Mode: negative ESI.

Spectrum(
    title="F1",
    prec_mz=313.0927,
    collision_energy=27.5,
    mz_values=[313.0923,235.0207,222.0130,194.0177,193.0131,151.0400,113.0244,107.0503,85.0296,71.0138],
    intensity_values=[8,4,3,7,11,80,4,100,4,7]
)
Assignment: Tentatively O=C(O)Cc1ccc(OC2OC(CO)C(O)C(O)C2O)cc1 or a related isomer (C14H18O8, [M-H]-). (p = 0.51).
Annotated peaks: 71.0138 C3H3O2-; 85.0296 C4H5O2-; 107.0503 C7H7O-; 151.0400 C8H7O3-; 313.0923 C14H17O8- precursor
Candidates for C14H18O8 [M-H]-, with the chance of each: O=C(O)Cc1ccc(OC2OC(CO)C(O)C(O)C2O)cc1, p=0.26; not listed, p=0.74

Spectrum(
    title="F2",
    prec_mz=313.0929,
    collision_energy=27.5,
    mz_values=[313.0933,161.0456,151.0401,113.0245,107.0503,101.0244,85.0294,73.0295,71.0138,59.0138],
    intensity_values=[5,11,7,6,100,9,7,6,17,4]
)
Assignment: Tentatively O=C(O)Cc1ccc(OC2OC(CO)C(O)C(O)C2O)cc1 or a related isomer (C14H18O8, [M-H]-). Class: Organooxygen compounds. (p = 0.51).
Annotated peaks: 71.0138 C3H3O2-; 73.0295 C3H5O2-; 85.0294 C4H5O2-; 101.0244 C4H5O3-; 107.0503 C7H7O-; 113.0245 C5H5O3-; 151.0401 C8H7O3-; 161.0456 C6H9O5-; 313.0933 C14H17O8- precursor
Candidates for C14H18O8 [M-H]-, with the chance of each: O=C(O)Cc1ccc(OC2OC(CO)C(O)C(O)C2O)cc1, p=0.26; not listed, p=0.74

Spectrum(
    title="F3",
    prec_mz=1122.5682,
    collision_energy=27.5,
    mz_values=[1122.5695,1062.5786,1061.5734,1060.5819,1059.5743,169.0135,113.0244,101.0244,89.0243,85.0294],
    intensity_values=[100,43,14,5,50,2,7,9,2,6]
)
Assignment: Fragments with one fitting formula: 113.0244 C5H5O3-, 101.0244 C4H5O3-, 85.0294 C4H5O2-.

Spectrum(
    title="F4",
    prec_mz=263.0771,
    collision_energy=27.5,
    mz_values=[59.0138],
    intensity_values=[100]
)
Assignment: C10H15O8-; most likely C10H16O8 as [M-H]-. No structure assigned. (p = 0.81).
Annotated peaks: 59.0138 C2H3O2-

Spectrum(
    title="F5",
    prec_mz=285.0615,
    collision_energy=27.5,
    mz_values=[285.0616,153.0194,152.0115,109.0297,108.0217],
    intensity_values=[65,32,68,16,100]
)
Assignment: Tentatively O=C(O)c1cc(OC2OCC(O)C(O)C2O)ccc1O or a related isomer (C12H14O8, [M-H]-). (p = 0.53).
Annotated peaks: 108.0217 C6H4O2-•; 109.0297 C6H5O2-; 152.0115 C7H4O4-•; 153.0194 C7H5O4-; 285.0616 C12H13O8- precursor
Candidates for C12H14O8 [M-H]-, with the chance of each: O=C(O)c1cc(OC2OCC(O)C(O)C2O)ccc1O, p=0.41; 2,3-dihydroxybenzoic acid, O=C(O)c1cccc(OC2OCC(O)C(O)C2O)c1O, p=0.04; not listed, p=0.55

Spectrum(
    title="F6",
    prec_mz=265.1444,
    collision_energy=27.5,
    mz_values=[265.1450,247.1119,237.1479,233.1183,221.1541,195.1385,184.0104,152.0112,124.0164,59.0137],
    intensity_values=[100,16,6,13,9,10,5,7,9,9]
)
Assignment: Ion formula C15H21O4-; adduct and structure open. (p = 0.92).
Annotated peaks: 59.0137 C2H3O2-; 124.0164 C6H4O3-•; 152.0112 C7H4O4-•; 195.1385 C12H19O2- (C3H2O2 lost); 221.1541 C14H21O2- (CO2 lost); 233.1183 C14H17O3- (CH4O lost); 265.1450 C15H21O4- precursor

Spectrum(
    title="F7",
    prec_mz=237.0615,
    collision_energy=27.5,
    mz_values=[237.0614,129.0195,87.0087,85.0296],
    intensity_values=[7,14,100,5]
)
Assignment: [M-H]- of C8H14O8; best candidate, uncertain: O=C(O)C(=O)CC(O)C(O)C(O)C(O)CO. (p = 0.52).
Annotated peaks: 85.0296 C4H5O2-; 87.0087 C3H3O3-; 129.0195 C5H5O4-; 237.0614 C8H13O8- precursor
Candidates for C8H14O8 [M-H]-, with the chance of each: O=C(O)C(=O)CC(O)C(O)C(O)C(O)CO, p=0.52; 3-Deoxy-manno-oct-2-ulosonic acid, O=C(O)C1(O)CC(O)C(O)C(C(O)CO)O1, p=0.26; not listed, p=0.22

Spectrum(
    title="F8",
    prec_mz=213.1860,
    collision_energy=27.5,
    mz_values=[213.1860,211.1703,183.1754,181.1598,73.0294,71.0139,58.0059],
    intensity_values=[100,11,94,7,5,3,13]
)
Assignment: Tentatively 2-hydroxytridecanal, CCCCCCCCCCCC(O)C=O or a related isomer (C13H26O2, [M-H]-). (p = 0.64).
Annotated peaks: 73.0294 C3H5O2-; 181.1598 C12H21O- (CH4O lost); 183.1754 C12H23O- (CH2O lost); 213.1860 C13H25O2- precursor
Candidates for C13H26O2 [M-H]-, with the chance of each: 2-hydroxytridecanal, CCCCCCCCCCCC(O)C=O, p=0.64; 3-undecyloxiran-2-ol, CCCCCCCCCCCC1OC1O, p=0.04; not listed, p=0.32

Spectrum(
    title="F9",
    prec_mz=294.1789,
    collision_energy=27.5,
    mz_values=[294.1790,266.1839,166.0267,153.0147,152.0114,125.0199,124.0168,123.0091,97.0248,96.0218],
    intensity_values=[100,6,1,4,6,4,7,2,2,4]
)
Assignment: Mass differences fit CO to 266.1839.

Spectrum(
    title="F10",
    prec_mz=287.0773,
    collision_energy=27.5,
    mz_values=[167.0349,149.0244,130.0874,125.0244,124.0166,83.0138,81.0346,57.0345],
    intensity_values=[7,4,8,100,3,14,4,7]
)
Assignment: Tentatively 2-(2,4-dihydroxyphenoxy)-6-(hydroxymethyl)oxane-3,4,5-triol, OCC1OC(Oc2ccc(O)cc2O)C(O)C(O)C1O or a related isomer (C12H16O8, [M-H]-). Class: Organooxygen compounds. (p = 0.51).
Annotated peaks: 57.0345 C3H5O-; 81.0346 C5H5O-; 83.0138 C4H3O2-; 125.0244 C6H5O3-; 167.0349 C8H7O4-
Candidates for C12H16O8 [M-H]-, with the chance of each: 2-(2,4-dihydroxyphenoxy)-6-(hydroxymethyl)oxane-3,4,5-triol, OCC1OC(Oc2ccc(O)cc2O)C(O)C(O)C1O, p=0.34; 2-(2,5-dihydroxyphenoxy)-6-(hydroxymethyl)oxane-3,4,5-triol, OCC1OC(Oc2cc(O)ccc2O)C(O)C(O)C1O, p=0.34; not listed, p=0.32

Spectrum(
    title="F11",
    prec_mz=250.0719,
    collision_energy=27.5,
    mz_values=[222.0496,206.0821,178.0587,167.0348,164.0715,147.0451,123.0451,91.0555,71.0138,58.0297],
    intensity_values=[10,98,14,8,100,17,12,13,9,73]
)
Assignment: [M-H]- of C12H13NO5; best candidate, uncertain: n-carboxyacetyl-d-phenylalanine, O=C(O)CC(=O)NC(Cc1ccccc1)C(=O)O. (p = 0.69).
Annotated peaks: 58.0297 C2H4NO-; 71.0138 C3H3O2-; 91.0555 C7H7-; 123.0451 C7H7O2-; 147.0451 C9H7O2-; 164.0715 C9H10NO2- (C3H2O3 lost); 167.0348 C8H7O4- (C4H5NO lost); 206.0821 C11H12NO3- (CO2 lost)
Candidates for C12H13NO5 [M-H]-, with the chance of each: n-carboxyacetyl-d-phenylalanine, O=C(O)CC(=O)NC(Cc1ccccc1)C(=O)O, p=0.69; not listed, p=0.31

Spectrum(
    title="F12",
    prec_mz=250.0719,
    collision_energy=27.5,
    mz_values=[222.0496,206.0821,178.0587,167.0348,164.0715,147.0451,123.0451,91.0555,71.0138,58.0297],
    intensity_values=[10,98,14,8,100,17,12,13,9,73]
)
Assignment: [M-H]- of C12H13NO5; best candidate, uncertain: n-carboxyacetyl-d-phenylalanine, O=C(O)CC(=O)NC(Cc1ccccc1)C(=O)O. (p = 0.69).
Annotated peaks: 58.0297 C2H4NO-; 71.0138 C3H3O2-; 91.0555 C7H7-; 123.0451 C7H7O2-; 147.0451 C9H7O2-; 164.0715 C9H10NO2- (C3H2O3 lost); 167.0348 C8H7O4- (C4H5NO lost); 206.0821 C11H12NO3- (CO2 lost)
Candidates for C12H13NO5 [M-H]-, with the chance of each: n-carboxyacetyl-d-phenylalanine, O=C(O)CC(=O)NC(Cc1ccccc1)C(=O)O, p=0.69; not listed, p=0.31

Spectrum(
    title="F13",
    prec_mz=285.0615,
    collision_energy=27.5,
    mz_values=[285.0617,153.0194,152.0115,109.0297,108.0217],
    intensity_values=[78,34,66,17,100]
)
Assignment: Tentatively O=C(O)c1cc(OC2OCC(O)C(O)C2O)ccc1O or a related isomer (C12H14O8, [M-H]-). (p = 0.53).
Annotated peaks: 108.0217 C6H4O2-•; 109.0297 C6H5O2-; 152.0115 C7H4O4-•; 153.0194 C7H5O4-; 285.0617 C12H13O8- precursor
Candidates for C12H14O8 [M-H]-, with the chance of each: O=C(O)c1cc(OC2OCC(O)C(O)C2O)ccc1O, p=0.41; 2,3-dihydroxybenzoic acid, O=C(O)c1cccc(OC2OCC(O)C(O)C2O)c1O, p=0.04; not listed, p=0.55

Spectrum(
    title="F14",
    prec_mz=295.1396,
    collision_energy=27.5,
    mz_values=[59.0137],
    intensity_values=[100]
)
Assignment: C12H23O8-; most likely C10H20O6 as [M+CH3COO]-. No structure assigned. (p = 0.87).
Annotated peaks: 59.0137 C2H3O2-

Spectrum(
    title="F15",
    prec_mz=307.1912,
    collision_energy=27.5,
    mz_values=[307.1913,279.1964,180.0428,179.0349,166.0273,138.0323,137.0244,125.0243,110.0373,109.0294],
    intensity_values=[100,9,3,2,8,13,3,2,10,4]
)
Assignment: Tentatively CCCCCCCCCCCC1=C(O)C(=O)C(C)=C(O)C1=O or a related isomer (C18H28O4, [M-H]-). (p = 0.51).
Annotated peaks: 109.0294 C6H5O2-; 110.0373 C6H6O2-•; 125.0243 C6H5O3-; 137.0244 C7H5O3-; 138.0323 C7H6O3-•; 166.0273 C8H6O4-•; 179.0349 C9H7O4-; 180.0428 C9H8O4-•; 279.1964 C17H27O3- (CO lost); 307.1913 C18H27O4- precursor
Candidates for C18H28O4 [M-H]-, with the chance of each: CCCCCCCCCCCC1=C(O)C(=O)C(C)=C(O)C1=O, p=0.41; 5-O-Methylembelin, CCCCCCCCCCCC1=C(O)C(=O)C=C(OC)C1=O, p=0.05; CCCCCCCCCCCC1=C(C)C(=O)C(O)=C(O)C1=O, p=0.04; not listed, p=0.50

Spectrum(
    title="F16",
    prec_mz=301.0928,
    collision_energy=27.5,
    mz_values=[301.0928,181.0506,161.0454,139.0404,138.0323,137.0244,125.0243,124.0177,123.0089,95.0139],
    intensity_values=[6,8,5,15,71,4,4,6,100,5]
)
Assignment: Tentatively Tachioside, COc1cc(OC2OC(CO)C(O)C(O)C2O)ccc1O or a related isomer (C13H18O8, [M-H]-). Class: Organooxygen compounds. (p = 0.51).
Annotated peaks: 95.0139 C5H3O2-; 125.0243 C6H5O3-; 137.0244 C7H5O3-; 138.0323 C7H6O3-•; 139.0404 C7H7O3-; 161.0454 C6H9O5-; 181.0506 C9H9O4-; 301.0928 C13H17O8- precursor
Candidates for C13H18O8 [M-H]-, with the chance of each: Tachioside, COc1cc(OC2OC(CO)C(O)C(O)C2O)ccc1O, p=0.18; Methoxybenzenediol + O-Hex, COc1cc(O)ccc1OC1OC(CO)C(O)C(O)C1O, p=0.05; not listed, p=0.77

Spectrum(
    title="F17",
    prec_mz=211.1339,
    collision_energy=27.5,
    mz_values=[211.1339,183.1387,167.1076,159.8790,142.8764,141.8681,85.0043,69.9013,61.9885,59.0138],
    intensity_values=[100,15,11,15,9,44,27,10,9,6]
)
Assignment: Ion formula C12H19O3-; adduct and structure open.

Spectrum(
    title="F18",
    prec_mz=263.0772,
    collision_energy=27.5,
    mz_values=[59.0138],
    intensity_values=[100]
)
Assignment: C10H15O8-; most likely C10H16O8 as [M-H]-. No structure assigned. (p = 0.81).
Annotated peaks: 59.0138 C2H3O2-

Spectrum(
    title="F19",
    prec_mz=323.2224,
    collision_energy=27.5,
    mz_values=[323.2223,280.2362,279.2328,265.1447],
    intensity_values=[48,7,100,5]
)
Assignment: C19H31O4-; most likely C19H32O4 as [M-H]-. No structure assigned. (p = 0.77).
Annotated peaks: 265.1447 C15H21O4- (C4H10 lost); 279.2328 C18H31O2- (CO2 lost); 323.2223 C19H31O4- precursor

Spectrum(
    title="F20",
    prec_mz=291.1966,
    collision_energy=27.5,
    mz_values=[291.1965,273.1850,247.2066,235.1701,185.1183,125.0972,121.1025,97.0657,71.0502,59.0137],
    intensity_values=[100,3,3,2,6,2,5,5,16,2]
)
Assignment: Tentatively the lipid FA 18:4;O (C18H28O3, [M-H]-). (p = 0.57).
Annotated peaks: 59.0137 C2H3O2-; 71.0502 C4H7O-; 97.0657 C6H9O-; 121.1025 C9H13-; 125.0972 C8H13O-; 185.1183 C10H17O3-; 235.1701 C15H23O2- (C3H4O lost); 247.2066 C17H27O- (CO2 lost); 291.1965 C18H27O3- precursor

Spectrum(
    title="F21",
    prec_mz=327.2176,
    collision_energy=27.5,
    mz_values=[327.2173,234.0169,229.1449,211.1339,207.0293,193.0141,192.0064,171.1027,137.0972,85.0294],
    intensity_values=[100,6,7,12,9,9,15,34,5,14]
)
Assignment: Tentatively the lipid FA 18:2;O3 (C18H32O5, [M-H]-). (p = 0.58).
Annotated peaks: 85.0294 C4H5O2-; 137.0972 C9H13O-; 171.1027 C9H15O3-; 211.1339 C12H19O3-; 229.1449 C12H21O4- (C6H10O lost); 327.2173 C18H31O5- precursor

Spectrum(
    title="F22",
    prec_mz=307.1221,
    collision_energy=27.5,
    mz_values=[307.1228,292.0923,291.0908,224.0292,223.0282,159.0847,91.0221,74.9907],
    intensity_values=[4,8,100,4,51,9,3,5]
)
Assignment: Formula candidates: C13H23O6S- 0.74; C16H20ClN2O2- 0.25. The first would be C13H24O6S as [M-H]-. Assuming C13H23O6S-: peaks explained: 291.0908 C12H19O6S-, 223.0282 C7H11O6S-, 159.0847 C8H15OS-, 74.9907 C2H3OS-.

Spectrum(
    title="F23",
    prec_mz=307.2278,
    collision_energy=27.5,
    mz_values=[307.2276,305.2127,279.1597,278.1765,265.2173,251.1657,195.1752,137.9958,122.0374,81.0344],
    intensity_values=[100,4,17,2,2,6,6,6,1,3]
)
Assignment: Tentative composition C19H31O3-.

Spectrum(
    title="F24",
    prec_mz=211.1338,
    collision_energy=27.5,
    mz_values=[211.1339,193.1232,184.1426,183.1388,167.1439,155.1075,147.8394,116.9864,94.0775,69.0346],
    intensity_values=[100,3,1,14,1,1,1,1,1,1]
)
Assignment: Probably FA 12:2;O, C12H20O3, as [M-H]-. (p = 0.76).
Annotated peaks: 69.0346 C4H5O-; 155.1075 C9H15O2- (C3H4O lost); 167.1439 C11H19O- (CO2 lost); 183.1388 C11H19O2- (CO lost); 193.1232 C12H17O2- (H2O lost); 211.1339 C12H19O3- precursor

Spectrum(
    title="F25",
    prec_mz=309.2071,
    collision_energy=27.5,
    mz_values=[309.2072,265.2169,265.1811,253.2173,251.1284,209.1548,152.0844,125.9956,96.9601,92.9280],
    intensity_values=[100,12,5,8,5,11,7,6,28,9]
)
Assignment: Tentative composition C18H29O4-. (p = 0.83).
Annotated peaks: 152.0844 C9H12O2-•; 209.1548 C13H21O2-; 251.1284 C14H19O4- (C4H10 lost); 253.2173 C16H29O2- (C2O2 lost); 265.1811 C16H25O3- (C2H4O lost); 265.2169 C17H29O2- (CO2 lost); 309.2072 C18H29O4- precursor

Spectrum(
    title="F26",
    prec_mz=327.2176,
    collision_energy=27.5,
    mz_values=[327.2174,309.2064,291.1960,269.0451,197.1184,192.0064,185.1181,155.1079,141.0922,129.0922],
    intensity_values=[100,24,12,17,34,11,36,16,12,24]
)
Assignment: Tentatively the lipid FA 18:2;O3 (C18H32O5, [M-H]-). (p = 0.75).
Annotated peaks: 129.0922 C7H13O2-; 141.0922 C8H13O2-; 155.1079 C9H15O2-; 185.1181 C10H17O3-; 197.1184 C11H17O3-; 291.1960 C18H27O3- (2 H2O lost); 309.2064 C18H29O4- (H2O lost); 327.2174 C18H31O5- precursor

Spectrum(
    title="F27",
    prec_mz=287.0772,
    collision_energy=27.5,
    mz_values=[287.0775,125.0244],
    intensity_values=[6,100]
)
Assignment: Tentatively 2-(2,4-dihydroxyphenoxy)-6-(hydroxymethyl)oxane-3,4,5-triol, OCC1OC(Oc2ccc(O)cc2O)C(O)C(O)C1O or a related isomer (C12H16O8, [M-H]-). (p = 0.51).
Annotated peaks: 125.0244 C6H5O3-; 287.0775 C12H15O8- precursor
Candidates for C12H16O8 [M-H]-, with the chance of each: 2-(2,4-dihydroxyphenoxy)-6-(hydroxymethyl)oxane-3,4,5-triol, OCC1OC(Oc2ccc(O)cc2O)C(O)C(O)C1O, p=0.34; 2-(2,5-dihydroxyphenoxy)-6-(hydroxymethyl)oxane-3,4,5-triol, OCC1OC(Oc2cc(O)ccc2O)C(O)C(O)C1O, p=0.34; not listed, p=0.32

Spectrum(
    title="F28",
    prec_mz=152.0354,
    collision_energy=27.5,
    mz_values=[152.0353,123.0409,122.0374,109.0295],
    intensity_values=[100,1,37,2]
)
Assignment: C7H6NO3-; most likely C7H7NO3 as [M-H]-. No structure assigned.

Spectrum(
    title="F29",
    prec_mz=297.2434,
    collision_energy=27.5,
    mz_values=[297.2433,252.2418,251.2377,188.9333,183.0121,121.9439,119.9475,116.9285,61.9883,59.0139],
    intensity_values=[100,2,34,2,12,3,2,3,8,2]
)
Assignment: Tentative composition C18H33O3-. This spectrum alone may not be enough to confirm it. (p = 0.79).
Annotated peaks: 59.0139 C2H3O2-; 251.2377 C17H31O- (CH2O2 lost); 297.2433 C18H33O3- precursor

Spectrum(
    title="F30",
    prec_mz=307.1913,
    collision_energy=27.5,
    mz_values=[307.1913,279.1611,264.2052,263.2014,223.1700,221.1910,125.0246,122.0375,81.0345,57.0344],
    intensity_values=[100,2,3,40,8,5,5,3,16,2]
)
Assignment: Tentatively Dodecanoylphloroglucinol, CCCCCCCCCCCC(=O)c1c(O)cc(O)cc1O or a related isomer (C18H28O4, [M-H]-). (p = 0.52).
Annotated peaks: 57.0344 C3H5O-; 81.0345 C5H5O-; 125.0246 C6H5O3-; 221.1910 C15H25O- (C3H2O3 lost); 223.1700 C14H23O2- (C4H4O2 lost); 263.2014 C17H27O2- (CO2 lost); 279.1611 C16H23O4- (C2H4 lost); 307.1913 C18H27O4- precursor
Candidates for C18H28O4 [M-H]-, with the chance of each: Dodecanoylphloroglucinol, CCCCCCCCCCCC(=O)c1c(O)cc(O)cc1O, p=0.36; 3-acetyl-4-hydroxy-6-undecylpyran-2-one, CCCCCCCCCCCc1cc(O)c(C(C)=O)c(=O)o1, p=0.04; not listed, p=0.60

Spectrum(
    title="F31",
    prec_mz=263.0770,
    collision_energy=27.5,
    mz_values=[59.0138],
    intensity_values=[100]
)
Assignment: C10H15O8-; most likely C10H16O8 as [M-H]-. No structure assigned. (p = 0.85).
Annotated peaks: 59.0138 C2H3O2-
Candidates for C9H14O6 [M+HCOO]-, with the chance of each: triacetin, CC(=O)OCC(COC(C)=O)OC(C)=O, p=0.13; not listed, p=0.87

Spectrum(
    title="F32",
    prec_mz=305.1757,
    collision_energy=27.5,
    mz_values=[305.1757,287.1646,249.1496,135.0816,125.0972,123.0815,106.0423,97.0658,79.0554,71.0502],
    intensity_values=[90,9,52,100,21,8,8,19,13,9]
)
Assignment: Tentatively the lipid FA 18:5;O2 (C18H26O4, [M-H]-). (p = 0.51).
Annotated peaks: 71.0502 C4H7O-; 79.0554 C6H7-; 97.0658 C6H9O-; 123.0815 C8H11O-; 125.0972 C8H13O-; 135.0816 C9H11O-; 249.1496 C15H21O3- (C3H4O lost); 287.1646 C18H23O3- (H2O lost); 305.1757 C18H25O4- precursor

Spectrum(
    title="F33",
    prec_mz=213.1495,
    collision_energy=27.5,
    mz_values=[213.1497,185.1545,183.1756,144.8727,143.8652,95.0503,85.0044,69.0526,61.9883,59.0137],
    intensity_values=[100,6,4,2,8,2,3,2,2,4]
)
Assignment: Tentative composition C12H21O3-.

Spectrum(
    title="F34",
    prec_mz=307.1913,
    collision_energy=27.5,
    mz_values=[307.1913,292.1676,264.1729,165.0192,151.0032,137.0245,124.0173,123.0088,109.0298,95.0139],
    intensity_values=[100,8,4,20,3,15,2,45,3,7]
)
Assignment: Tentatively 5-O-Methylembelin, CCCCCCCCCCCC1=C(O)C(=O)C=C(OC)C1=O or a related isomer (C18H28O4, [M-H]-). (p = 0.66).
Annotated peaks: 95.0139 C5H3O2-; 109.0298 C6H5O2-; 137.0245 C7H5O3-; 165.0192 C8H5O4-; 292.1676 C17H24O4-•; 307.1913 C18H27O4- precursor
Candidates for C18H28O4 [M-H]-, with the chance of each: 5-O-Methylembelin, CCCCCCCCCCCC1=C(O)C(=O)C=C(OC)C1=O, p=0.66; 3-decyl-4,5-dimethoxycyclohexa-3,5-diene-1,2-dione, CCCCCCCCCCC1=C(OC)C(OC)=CC(=O)C1=O, p=0.04; not listed, p=0.30

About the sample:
Organism listed for the study: Ardisia japonica
Instrument: Q Exactive
Dataset: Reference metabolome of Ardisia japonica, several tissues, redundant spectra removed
